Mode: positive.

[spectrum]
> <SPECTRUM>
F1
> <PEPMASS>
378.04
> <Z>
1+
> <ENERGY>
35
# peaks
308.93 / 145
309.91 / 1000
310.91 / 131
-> Ion formula probably C15H17Cl3N3O2+. The selected precursor is its M+2 isotope peak. Observed at 49.7 min.

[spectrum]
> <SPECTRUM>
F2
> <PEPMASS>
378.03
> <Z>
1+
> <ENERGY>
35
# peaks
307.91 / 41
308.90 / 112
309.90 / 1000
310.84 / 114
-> Ion formula probably C15H17Cl3N3O2+. The selected precursor is its M+2 isotope peak. Observed at 46.8 min.

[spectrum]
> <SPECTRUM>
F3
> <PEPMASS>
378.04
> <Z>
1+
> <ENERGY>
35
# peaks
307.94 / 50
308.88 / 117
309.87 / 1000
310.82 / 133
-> Ion formula probably C15H17Cl3N3O2+. The selected precursor is its M+2 isotope peak. Observed at 46.0 min.

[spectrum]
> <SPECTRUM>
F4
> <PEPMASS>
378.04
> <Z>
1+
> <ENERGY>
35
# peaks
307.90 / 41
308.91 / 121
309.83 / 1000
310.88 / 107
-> Ion formula probably C15H17Cl3N3O2+. The selected precursor is its M+2 isotope peak. Observed at 45.6 min.

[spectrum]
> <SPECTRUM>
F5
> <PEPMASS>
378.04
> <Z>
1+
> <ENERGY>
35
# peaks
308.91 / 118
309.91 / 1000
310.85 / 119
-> Ion formula probably C15H17Cl3N3O2+. The selected precursor is its M+2 isotope peak. Observed at 48.1 min.

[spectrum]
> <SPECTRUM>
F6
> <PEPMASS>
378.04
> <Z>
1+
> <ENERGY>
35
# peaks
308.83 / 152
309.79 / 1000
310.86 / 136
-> Ion formula probably C15H17Cl3N3O2+. The selected precursor is its M+2 isotope peak. Observed at 44.9 min.

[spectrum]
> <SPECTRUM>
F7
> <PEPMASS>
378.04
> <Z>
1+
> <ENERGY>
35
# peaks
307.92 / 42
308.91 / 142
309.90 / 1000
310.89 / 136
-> Ion formula probably C15H17Cl3N3O2+. The selected precursor is its M+2 isotope peak. Observed at 48.5 min.

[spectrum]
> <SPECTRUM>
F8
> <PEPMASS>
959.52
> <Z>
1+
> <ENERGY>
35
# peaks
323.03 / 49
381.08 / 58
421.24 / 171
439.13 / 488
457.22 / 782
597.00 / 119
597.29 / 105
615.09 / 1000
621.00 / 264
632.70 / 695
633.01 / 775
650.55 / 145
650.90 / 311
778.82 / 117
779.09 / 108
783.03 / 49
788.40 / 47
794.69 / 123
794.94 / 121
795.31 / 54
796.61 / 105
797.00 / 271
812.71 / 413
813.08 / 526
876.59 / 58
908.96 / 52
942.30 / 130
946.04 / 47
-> Ion formula probably C48H79O19+. The call may need more than this one scan. Observed at 42.5 min.

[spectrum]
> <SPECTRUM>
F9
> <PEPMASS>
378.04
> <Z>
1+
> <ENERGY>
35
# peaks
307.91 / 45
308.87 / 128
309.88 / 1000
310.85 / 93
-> Ion formula probably C15H17Cl3N3O2+. The selected precursor is its M+2 isotope peak. Observed at 49.0 min.

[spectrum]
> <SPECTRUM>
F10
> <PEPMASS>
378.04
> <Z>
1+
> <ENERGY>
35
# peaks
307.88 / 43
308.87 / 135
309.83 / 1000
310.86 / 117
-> Ion formula probably C15H17Cl3N3O2+. The selected precursor is its M+2 isotope peak. Observed at 47.4 min.

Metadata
Organism listed for the study: Lotus japonicus
Instrument: LTQ-FT (Thermo Fisher Scientific)
Sample metadata: tissue: leaf; organism: Lotus japonicus; ecotype: B-129
Study: Metabolic profiling of flavonoids in Lotus japonicus
Repository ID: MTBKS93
